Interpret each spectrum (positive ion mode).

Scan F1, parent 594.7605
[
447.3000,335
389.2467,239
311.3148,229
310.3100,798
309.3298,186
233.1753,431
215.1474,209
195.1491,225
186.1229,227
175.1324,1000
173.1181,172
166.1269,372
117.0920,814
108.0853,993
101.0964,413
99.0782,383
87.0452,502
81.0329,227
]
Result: Low-mass fragments fit 101.0964 C6H13O+. Formula: undetermined. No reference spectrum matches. Retention 564 s.

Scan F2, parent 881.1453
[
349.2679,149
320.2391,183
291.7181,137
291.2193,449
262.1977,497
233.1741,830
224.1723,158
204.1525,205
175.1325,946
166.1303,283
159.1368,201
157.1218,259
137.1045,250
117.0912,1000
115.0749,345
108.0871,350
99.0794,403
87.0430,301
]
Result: Low-mass fragments fit 117.0912 C6H13O2+. Formula: undetermined. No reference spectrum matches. Retention 561 s.

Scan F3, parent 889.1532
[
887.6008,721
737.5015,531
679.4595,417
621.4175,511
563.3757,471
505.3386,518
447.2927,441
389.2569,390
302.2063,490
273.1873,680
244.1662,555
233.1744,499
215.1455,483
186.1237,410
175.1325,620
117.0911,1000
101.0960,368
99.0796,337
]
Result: Low-mass fragments fit 117.0911 C6H13O2+, 101.0960 C6H13O+. Formula: undetermined. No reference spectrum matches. Retention 564 s.

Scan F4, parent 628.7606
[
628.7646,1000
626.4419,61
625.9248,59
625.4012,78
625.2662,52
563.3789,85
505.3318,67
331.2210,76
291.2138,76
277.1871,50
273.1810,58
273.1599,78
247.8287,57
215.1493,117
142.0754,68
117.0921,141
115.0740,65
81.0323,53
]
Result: Reads as inorganic or metal-containing ion. A better scan would help confirm this. Retention 568 s.

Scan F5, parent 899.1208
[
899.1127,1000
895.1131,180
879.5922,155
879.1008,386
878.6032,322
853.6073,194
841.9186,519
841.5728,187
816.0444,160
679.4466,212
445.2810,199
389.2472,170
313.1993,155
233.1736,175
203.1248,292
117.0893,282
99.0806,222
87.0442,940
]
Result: Low-mass fragments fit 99.0806 C6H11O+, 87.0442 C4H7O2+. Formula: undetermined. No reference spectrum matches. Retention 569 s.

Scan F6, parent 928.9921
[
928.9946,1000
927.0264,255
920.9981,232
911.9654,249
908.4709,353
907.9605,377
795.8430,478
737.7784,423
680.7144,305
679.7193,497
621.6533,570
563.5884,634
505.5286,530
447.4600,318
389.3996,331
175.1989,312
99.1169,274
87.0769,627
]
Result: Precursor loses NH3 to 911.9654. Low-mass fragments fit 99.1169 C7H15+. Formula: undetermined. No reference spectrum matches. Retention 578 s.

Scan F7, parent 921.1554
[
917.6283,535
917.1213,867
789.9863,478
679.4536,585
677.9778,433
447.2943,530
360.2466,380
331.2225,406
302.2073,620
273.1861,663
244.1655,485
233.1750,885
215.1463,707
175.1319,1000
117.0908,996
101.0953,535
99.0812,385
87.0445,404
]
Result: Low-mass fragments fit 99.0812 C6H11O+, 87.0445 C4H7O2+. Formula: undetermined. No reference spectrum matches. Retention 570 s.

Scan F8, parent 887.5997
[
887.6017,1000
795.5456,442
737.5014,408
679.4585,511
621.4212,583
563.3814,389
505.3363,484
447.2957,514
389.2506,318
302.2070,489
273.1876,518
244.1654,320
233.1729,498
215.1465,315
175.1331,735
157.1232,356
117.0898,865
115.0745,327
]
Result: Formula: undetermined. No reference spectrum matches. Retention 564 s.

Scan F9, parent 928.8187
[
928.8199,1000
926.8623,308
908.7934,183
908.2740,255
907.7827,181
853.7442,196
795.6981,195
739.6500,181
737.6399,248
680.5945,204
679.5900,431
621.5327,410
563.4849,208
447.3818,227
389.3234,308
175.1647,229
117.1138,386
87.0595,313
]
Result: Low-mass fragments fit 117.1138 C4H13N4+. Formula: undetermined. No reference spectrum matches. Retention 579 s.

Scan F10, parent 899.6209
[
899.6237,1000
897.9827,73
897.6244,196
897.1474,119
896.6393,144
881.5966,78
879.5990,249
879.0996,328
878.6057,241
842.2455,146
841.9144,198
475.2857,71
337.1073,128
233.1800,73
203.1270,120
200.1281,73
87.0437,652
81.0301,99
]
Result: Low-mass fragments fit 87.0437 C4H7O2+. Formula: undetermined. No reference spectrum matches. Retention 571 s.

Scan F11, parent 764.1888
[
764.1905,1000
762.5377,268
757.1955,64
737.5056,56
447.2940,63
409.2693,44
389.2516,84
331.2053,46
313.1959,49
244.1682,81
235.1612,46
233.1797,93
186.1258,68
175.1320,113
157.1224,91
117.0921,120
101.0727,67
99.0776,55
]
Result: Low-mass fragments fit 157.1224 C9H17O2+. Formula: undetermined. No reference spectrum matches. Retention 565 s.

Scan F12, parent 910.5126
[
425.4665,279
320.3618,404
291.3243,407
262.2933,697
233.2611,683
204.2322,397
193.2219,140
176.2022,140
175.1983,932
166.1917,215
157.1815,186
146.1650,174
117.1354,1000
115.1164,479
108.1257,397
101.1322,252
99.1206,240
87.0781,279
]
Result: Low-mass fragments fit 146.1650 C7H20N3+, 101.1322 C7H17+. Formula: undetermined. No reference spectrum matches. Retention 575 s.

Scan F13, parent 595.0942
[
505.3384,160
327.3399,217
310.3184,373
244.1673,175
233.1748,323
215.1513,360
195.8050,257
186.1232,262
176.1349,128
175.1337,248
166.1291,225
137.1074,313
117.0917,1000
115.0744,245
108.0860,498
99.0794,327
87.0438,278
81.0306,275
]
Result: Low-mass fragments fit 137.1074 C8H13N2+, 117.0917 C6H13O2+, 87.0438 C4H7O2+. Formula: undetermined. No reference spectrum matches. Retention 561 s.

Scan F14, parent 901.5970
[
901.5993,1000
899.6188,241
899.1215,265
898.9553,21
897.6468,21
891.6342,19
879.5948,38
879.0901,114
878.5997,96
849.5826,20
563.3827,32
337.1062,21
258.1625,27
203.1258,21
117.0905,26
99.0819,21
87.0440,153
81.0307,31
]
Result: Low-mass fragments fit 87.0440 C4H7O2+. Formula: undetermined. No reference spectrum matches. Retention 571 s.

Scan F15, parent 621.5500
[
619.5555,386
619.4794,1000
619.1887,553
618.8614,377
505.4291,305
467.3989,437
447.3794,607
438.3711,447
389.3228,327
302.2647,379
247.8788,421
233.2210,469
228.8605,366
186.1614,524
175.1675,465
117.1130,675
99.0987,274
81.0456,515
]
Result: Low-mass fragments fit 117.1130 C4H13N4+, 81.0456 C4H5N2+. Formula: undetermined. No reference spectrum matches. Retention 572 s.

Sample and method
Organism: Homo sapiens
Acquired on: maXis
Study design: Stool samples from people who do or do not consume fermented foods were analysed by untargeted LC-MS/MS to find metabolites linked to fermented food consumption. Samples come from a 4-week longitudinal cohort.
Material: feces
Study: Danone fermentation study
Tags: fecal, fermentation, fermented foods
